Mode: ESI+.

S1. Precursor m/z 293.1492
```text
(70.065, 257) (C4H8N+)
(84.044, 234) (C4H6NO+)
(96.044, 352) (C5H6NO+)
(111.081, 348) (C7H11O+)
(114.055, 488) (C5H8NO2+)
(116.071, 203) (C5H10NO2+)
(136.076, 514) (C8H10NO+)
(137.024, 293) (C7H5O3+)
(165.055, 347) (C9H9O3+)
(182.081, 330) (C9H12NO3+)
(233.081, 395) (C13H13O4+)
(247.107, 293) (C13H15N2O3+)
(275.091, 380)
(293.149, 999) (precursor)
```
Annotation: Best ion formula, uncertain: C15H21N2O4+. This scan alone may not settle the call. Estimated probability 0.79. RT 1.3 min.

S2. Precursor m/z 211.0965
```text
(105.034, 550) (C7H5O+)
(111.092, 121)
(125.060, 117) (C7H9O2+)
(149.060, 999) (C9H9O2+)
(150.063, 111)
(151.039, 133) (C8H7O3+)
(166.086, 195)
(167.070, 108) (C9H11O3+)
(170.914, 199)
(187.917, 138)
(188.925, 177)
(193.930, 581)
(194.046, 121)
(197.056, 151)
```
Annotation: C11H15O4+; most likely C11H14O4 as [M+H]+. No structure assigned. Estimated probability 0.80. RT 1.2 min.
Ranked candidates for C11H14O4 [M+H]+: 19% 2-(2-Hydroxyethoxy)ethyl benzoate, O=C(OCCOCCO)c1ccccc1 | 3% 5-(3',5')-Dihydroxyphenyl-gamma-valerolactone, Oc1cc(O)cc(CC2CCC(O)O2)c1 | 78% none of these

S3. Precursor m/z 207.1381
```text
(81.070, 306) (C6H9+)
(107.086, 273) (C8H11+)
(109.065, 416) (C7H9O+)
(127.076, 416) (C7H11O2+)
(145.086, 320)
(149.096, 999) (C10H13O+)
(151.075, 336) (C9H11O2+)
(155.107, 855) (C9H15O2+)
(162.055, 199)
(173.081, 237)
(184.970, 349)
(190.087, 224)
(190.108, 223)
(207.138, 338) (precursor)
```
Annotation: C13H19O2+; most likely C13H18O2 as [M+H]+. No structure assigned. Estimated probability 0.89. RT 1.4 min.

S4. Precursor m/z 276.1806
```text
(81.034, 849) (C5H5O+)
(84.081, 558) (C5H10N+)
(99.044, 736) (C5H7O2+)
(101.060, 502) (C5H9O2+)
(120.081, 999) (C8H10N+)
(144.081, 438) (C10H10N+)
(159.092, 616)
(166.087, 404)
(181.086, 538) (C10H13O3+)
(212.129, 693) (C11H18NO3+)
(223.096, 459)
(241.107, 399)
(259.107, 880)
(276.181, 433) (precursor)
```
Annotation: Tentatively the lipid CAR 6:0;O (C13H25NO5, [M+H]+). This scan alone may not settle the call. Estimated probability 0.58. RT 1.2 min.

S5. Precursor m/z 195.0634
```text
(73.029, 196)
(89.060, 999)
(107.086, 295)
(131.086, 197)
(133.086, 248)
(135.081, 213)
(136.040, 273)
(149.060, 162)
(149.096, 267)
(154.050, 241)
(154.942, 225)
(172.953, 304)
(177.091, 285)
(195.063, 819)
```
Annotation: Best ion formula, uncertain: C8H12NaO4+. Another ion of the same compound would help confirm this. RT 1.4 min.

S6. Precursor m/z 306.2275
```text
(84.081, 578) (C5H10N+)
(95.049, 715) (C6H7O+)
(99.044, 861) (C5H7O2+)
(100.076, 853) (C5H10NO+)
(107.085, 614) (C8H11+)
(109.101, 634) (C8H13+)
(123.081, 642) (C8H11O+)
(126.092, 913) (C7H12NO+)
(149.096, 676) (C10H13O+)
(153.091, 846) (C9H13O2+)
(176.071, 985)
(207.113, 925)
(207.139, 999) (C13H19O2+)
(264.873, 616)
```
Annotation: Best ion formula, uncertain: C15H32NO5+. Another ion of the same compound would help confirm this. Estimated probability 0.84. RT 1.2 min.

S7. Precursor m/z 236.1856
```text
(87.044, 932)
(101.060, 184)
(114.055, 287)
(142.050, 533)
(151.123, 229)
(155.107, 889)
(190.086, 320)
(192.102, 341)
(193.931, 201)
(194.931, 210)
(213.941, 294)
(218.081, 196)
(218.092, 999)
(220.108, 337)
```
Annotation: Best ion formula, uncertain: C11H26NO4+. This scan alone may not settle the call. RT 1.3 min.

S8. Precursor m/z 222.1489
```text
(55.055, 95) (C4H7+)
(99.044, 35) (C5H7O2+)
(101.060, 161) (C5H9O2+)
(120.081, 86) (C8H10N+)
(122.097, 513) (C8H12N+)
(123.100, 39)
(124.076, 60) (C7H10NO+)
(155.975, 39)
(166.086, 62) (C9H12NO2+)
(166.123, 119) (C10H16NO+)
(169.086, 32)
(176.107, 33) (C11H14NO+)
(200.973, 37)
(222.149, 999) (precursor)
```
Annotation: Best ion formula, uncertain: C13H20NO2+. Estimated probability 0.77. RT 1.2 min.

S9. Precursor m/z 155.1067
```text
(57.034, 155) (C3H5O+)
(67.055, 163) (C5H7+)
(69.070, 172) (C5H9+)
(72.937, 214)
(93.070, 217) (C7H9+)
(95.049, 208) (C6H7O+)
(95.086, 323) (C7H11+)
(97.065, 999) (C6H9O+)
(99.044, 303) (C5H7O2+)
(109.065, 174) (C7H9O+)
(111.081, 260) (C7H11O+)
(113.964, 513)
(127.076, 195) (C7H11O2+)
(155.107, 563) (precursor)
```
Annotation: C9H15O2+; most likely C9H14O2 as [M+H]+. No structure assigned. Estimated probability 0.84. RT 1.3 min.

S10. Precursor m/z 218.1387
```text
(61.040, 282)
(85.065, 879) (C5H9O+)
(87.044, 279) (C4H7O2+)
(95.086, 245) (C7H11+)
(97.065, 236) (C6H9O+)
(107.086, 240) (C8H11+)
(111.081, 218) (C7H11O+)
(126.092, 400) (C7H12NO+)
(155.107, 334) (C9H15O2+)
(165.091, 325) (C10H13O2+)
(167.107, 999)
(172.953, 307)
(183.102, 369) (C10H15O3+)
(185.118, 267)
```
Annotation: The ion is C10H20NO4+. Estimated probability 1.00. RT 1.4 min.

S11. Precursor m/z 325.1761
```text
(55.055, 71) (C4H7+)
(70.065, 29) (C4H8N+)
(83.049, 44) (C5H7O+)
(101.060, 141) (C5H9O2+)
(110.071, 40)
(118.086, 28) (C5H12NO2+)
(125.071, 330) (C6H9N2O+)
(156.077, 45)
(168.102, 32) (C9H14NO2+)
(220.119, 56) (C9H18NO5+)
(225.123, 572) (C11H17N2O3+)
(226.127, 85)
(263.103, 30) (C13H15N2O4+)
(325.176, 999) (precursor)
```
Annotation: C16H25N2O5+; most likely C16H24N2O5 as [M+H]+. No structure assigned. This scan alone may not settle the call. Estimated probability 0.74. RT 1.4 min.

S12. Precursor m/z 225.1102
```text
(95.049, 202) (C6H7O+)
(99.044, 121) (C5H7O2+)
(101.060, 210) (C5H9O2+)
(109.065, 151) (C7H9O+)
(113.964, 138)
(123.081, 107) (C8H11O+)
(126.055, 449)
(149.096, 220) (C10H13O+)
(161.107, 187)
(180.102, 114)
(207.113, 218)
(207.138, 119)
(208.108, 153)
(225.109, 999) (precursor)
```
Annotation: C10H18NaO4+; most likely C10H18O4 as [M+Na]+. No structure assigned. This scan alone may not settle the call. Estimated probability 0.77. RT 1.4 min.

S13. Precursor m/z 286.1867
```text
(70.065, 48)
(87.044, 999) (C4H7O2+)
(88.047, 65)
(100.076, 39)
(101.060, 67) (C5H9O2+)
(131.071, 132) (C6H11O3+)
(146.093, 69)
(159.113, 41)
(176.107, 63)
(184.108, 48)
(195.113, 38)
(204.102, 58)
(208.883, 53)
(219.123, 172) (C10H19O5+)
```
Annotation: Best ion formula, uncertain: C11H28NO7+. This scan alone may not settle the call. Estimated probability 0.66. RT 1.3 min.
Ranked candidates for C11H24O7 [M+NH4]+: 10% COC(O)COCCOCCOCCOCCO | 90% none of these

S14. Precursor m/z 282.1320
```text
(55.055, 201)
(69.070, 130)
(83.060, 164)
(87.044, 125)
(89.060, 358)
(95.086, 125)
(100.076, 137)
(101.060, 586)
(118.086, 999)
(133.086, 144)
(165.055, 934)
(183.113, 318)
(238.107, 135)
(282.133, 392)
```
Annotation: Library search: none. No formula scored well. Fragments with one fitting formula: 133.086 C6H13O3+, 118.086 C5H12NO2+, 101.060 C5H9O2+, 100.076 C5H10NO+, 95.086 C7H11+, 89.060 C4H9O2+, 87.044 C4H7O2+, 83.060 C4H7N2+, 69.070 C5H9+, 55.055 C4H7+. Commonly read as 89.060 (polyethylene glycol unit), though other structures fit. RT 1.3 min.

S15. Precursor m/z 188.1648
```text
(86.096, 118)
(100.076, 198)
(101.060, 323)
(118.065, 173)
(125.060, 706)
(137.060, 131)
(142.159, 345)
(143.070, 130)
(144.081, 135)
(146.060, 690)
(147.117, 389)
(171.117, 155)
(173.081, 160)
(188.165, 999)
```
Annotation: C10H22NO2+; most likely C10H21NO2 as [M+H]+. No structure assigned. Much of the strong signal is not assigned to this ion. RT 1.2 min.

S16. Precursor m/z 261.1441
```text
(84.044, 312) (C4H6NO+)
(86.060, 147) (C4H8NO+)
(86.096, 999) (C5H12N+)
(95.049, 157) (C6H7O+)
(100.076, 161) (C5H10NO+)
(109.029, 125) (C6H5O2+)
(130.050, 162) (C5H8NO3+)
(132.102, 580) (C6H14NO2+)
(143.107, 214) (C8H15O2+)
(151.076, 187) (C9H11O2+)
(198.113, 198) (C10H16NO3+)
(209.118, 125)
(227.092, 147)
(244.118, 155) (C11H18NO5+)
```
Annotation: Tentatively gamma-Glutamylleucine, CC(C)CC(NC(=O)CCC(N)C(=O)O)C(=O)O or a related isomer (C11H20N2O5, [M+H]+). Class: Carboxylic acids and derivatives. Estimated probability 0.58. RT 1.2 min.
Ranked candidates for C11H20N2O5 [M+H]+: 22% gamma-Glutamylleucine, CC(C)CC(NC(=O)CCC(N)C(=O)O)C(=O)O | 21% gamma-Glu-Ile, CCC(C)C(NC(=O)CCC(N)C(=O)O)C(=O)O | 3% Glu-Leu, CC(C)CC(NC(=O)C(N)CCC(=O)O)C(=O)O | 54% none of these

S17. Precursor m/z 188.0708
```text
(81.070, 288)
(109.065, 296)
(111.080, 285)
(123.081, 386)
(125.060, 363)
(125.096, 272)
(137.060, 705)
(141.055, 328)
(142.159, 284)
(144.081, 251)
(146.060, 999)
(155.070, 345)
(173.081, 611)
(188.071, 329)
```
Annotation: The ion is C11H10NO2+. RT 1.3 min.

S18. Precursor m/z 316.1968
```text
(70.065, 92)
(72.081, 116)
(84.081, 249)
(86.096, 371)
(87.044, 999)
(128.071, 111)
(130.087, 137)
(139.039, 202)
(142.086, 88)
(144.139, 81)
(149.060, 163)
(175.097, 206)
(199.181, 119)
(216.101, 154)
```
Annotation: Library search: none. No formula scored well. Fragments with one fitting formula: 87.044 C4H7O2+, 86.096 C5H12N+, 84.081 C5H10N+, 72.081 C4H10N+, 70.065 C4H8N+. Commonly read as 86.096 (leucine or isoleucine immonium), 84.081 (lysine or pipecolate immonium), though other structures fit. RT 1.4 min.

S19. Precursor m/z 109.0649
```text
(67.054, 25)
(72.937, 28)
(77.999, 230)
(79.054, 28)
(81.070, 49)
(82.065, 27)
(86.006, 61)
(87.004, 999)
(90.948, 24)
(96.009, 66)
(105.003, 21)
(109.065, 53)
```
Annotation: The ion is C7H9O+. May be an in-source fragment. Much of the strong signal is not assigned to this ion. RT 1.4 min.

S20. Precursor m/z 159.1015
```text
(55.935, 142)
(72.937, 172)
(81.070, 393) (C6H9+)
(85.028, 90) (C4H5O2+)
(90.948, 115)
(95.086, 314) (C7H11+)
(97.065, 840) (C6H9O+)
(113.964, 999)
(123.081, 377) (C8H11O+)
(128.951, 205)
(131.975, 219)
(135.946, 101)
(141.091, 756) (C8H13O2+)
(141.959, 88)
```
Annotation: C8H15O3+; most likely C8H14O3 as [M+H]+. No structure assigned. Estimated probability 0.98. RT 1.4 min.
Ranked candidates for C8H14O3 [M+H]+: 10% 3-(oxan-2-yl)propanoic acid, O=C(O)CCC1CCCCO1 | 90% none of these

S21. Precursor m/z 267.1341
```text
(55.055, 97) (C4H7+)
(73.029, 86) (C3H5O2+)
(88.039, 150) (C3H6NO2+)
(90.055, 146) (C3H8NO2+)
(96.044, 706) (C5H6NO+)
(101.060, 135) (C5H9O2+)
(113.964, 558)
(131.974, 76)
(166.086, 72) (C9H12NO2+)
(204.102, 74) (C12H14NO2+)
(227.000, 102)
(245.011, 673)
(250.107, 119) (C13H16NO4+)
(267.134, 999) (precursor)
```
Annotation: C13H19N2O4+; most likely C13H18N2O4 as [M+H]+. No structure assigned. This scan alone may not settle the call. Estimated probability 0.77. RT 1.4 min.

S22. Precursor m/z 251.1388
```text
(95.049, 126) (C6H7O+)
(99.044, 127) (C5H7O2+)
(100.076, 110) (C5H10NO+)
(101.060, 199) (C5H9O2+)
(121.076, 371) (C7H9N2+)
(123.092, 138) (C7H11N2+)
(152.071, 114) (C8H10NO2+)
(206.118, 171) (C12H16NO2+)
(207.066, 99)
(211.083, 130)
(211.941, 127)
(229.928, 120)
(233.128, 110) (C13H17N2O2+)
(251.139, 999) (precursor)
```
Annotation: Best ion formula, uncertain: C13H19N2O3+. Estimated probability 0.83. RT 1.4 min.

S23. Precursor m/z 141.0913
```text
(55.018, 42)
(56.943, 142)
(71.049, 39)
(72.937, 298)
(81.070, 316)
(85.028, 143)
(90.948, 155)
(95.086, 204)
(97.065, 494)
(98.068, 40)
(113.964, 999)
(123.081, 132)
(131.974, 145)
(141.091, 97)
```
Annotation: The ion is C8H13O2+. Much of the strong signal is not assigned to this ion. RT 1.4 min.

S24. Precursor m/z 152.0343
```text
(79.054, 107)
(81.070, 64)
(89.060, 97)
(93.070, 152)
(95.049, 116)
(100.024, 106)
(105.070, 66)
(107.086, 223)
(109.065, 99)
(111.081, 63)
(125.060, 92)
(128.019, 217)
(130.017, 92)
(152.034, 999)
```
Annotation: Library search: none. No formula scored well. Fragments with one fitting formula: 89.060 C4H9O2+. Commonly read as 89.060 (polyethylene glycol unit), though other structures fit. RT 1.2 min.

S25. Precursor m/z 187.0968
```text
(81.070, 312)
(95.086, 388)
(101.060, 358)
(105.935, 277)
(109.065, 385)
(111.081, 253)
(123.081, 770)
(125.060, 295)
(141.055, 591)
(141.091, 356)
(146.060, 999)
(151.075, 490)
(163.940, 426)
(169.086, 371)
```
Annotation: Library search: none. No formula scored well. Neutral losses: H2O to 169.086, 2 H2O to 151.075, C2H6O to 141.055, CH2O2 + H2O to 123.081. Fragments with one fitting formula: 141.091 C8H13O2+, 141.055 C7H9O3+, 125.060 C7H9O2+, 123.081 C8H11O+, 111.081 C7H11O+, 109.065 C7H9O+, 101.060 C5H9O2+, 95.086 C7H11+, 81.070 C6H9+. RT 1.3 min.

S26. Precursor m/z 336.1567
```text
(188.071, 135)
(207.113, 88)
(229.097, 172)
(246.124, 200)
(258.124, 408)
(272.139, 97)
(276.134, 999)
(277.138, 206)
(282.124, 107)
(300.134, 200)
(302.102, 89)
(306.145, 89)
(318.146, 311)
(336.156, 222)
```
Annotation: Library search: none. No formula scored well. Neutral losses: H2O to 318.146. RT 1.3 min.

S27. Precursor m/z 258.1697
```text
(88.076, 276) (C4H10NO+)
(95.049, 250) (C6H7O+)
(111.044, 203) (C6H7O2+)
(121.065, 206) (C8H9O+)
(143.107, 329) (C8H15O2+)
(153.055, 334)
(165.055, 281)
(177.055, 839)
(195.066, 999)
(195.102, 306) (C11H15O3+)
(223.060, 368)
(232.072, 357)
(240.122, 377)
(241.071, 346)
```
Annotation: Best ion formula, uncertain: C13H24NO4+. This scan alone may not settle the call. Estimated probability 0.81. RT 1.4 min.

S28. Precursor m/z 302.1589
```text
(55.055, 300) (C4H7+)
(70.065, 205) (C4H8N+)
(84.081, 173) (C5H10N+)
(86.096, 999) (C5H12N+)
(100.076, 194) (C5H10NO+)
(101.060, 260) (C5H9O2+)
(105.070, 912) (C8H9+)
(116.071, 230) (C5H10NO2+)
(150.055, 182) (C8H8NO2+)
(199.181, 291)
(202.087, 673) (C12H12NO2+)
(239.103, 168)
(275.115, 560)
(285.123, 839)
```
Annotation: Best ion formula, uncertain: C14H24NO6+. This scan alone may not settle the call. Estimated probability 0.65. RT 1.2 min.

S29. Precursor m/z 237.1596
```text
(87.044, 147) (C4H7O2+)
(89.060, 254)
(123.044, 63) (C7H7O2+)
(133.086, 107)
(142.050, 112)
(145.065, 76) (C10H9O+)
(150.091, 124) (C9H12NO+)
(151.123, 94) (C9H15N2+)
(163.075, 74) (C10H11O2+)
(190.087, 142)
(192.066, 75)
(192.102, 187) (C11H14NO2+)
(220.097, 65)
(237.160, 999) (precursor)
```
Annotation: C13H21N2O2+; most likely C13H17NO2 as [M+NH4]+. No structure assigned. Estimated probability 0.81. RT 1.3 min.

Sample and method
Species: Homo sapiens
MS platform: Q Exactive
Study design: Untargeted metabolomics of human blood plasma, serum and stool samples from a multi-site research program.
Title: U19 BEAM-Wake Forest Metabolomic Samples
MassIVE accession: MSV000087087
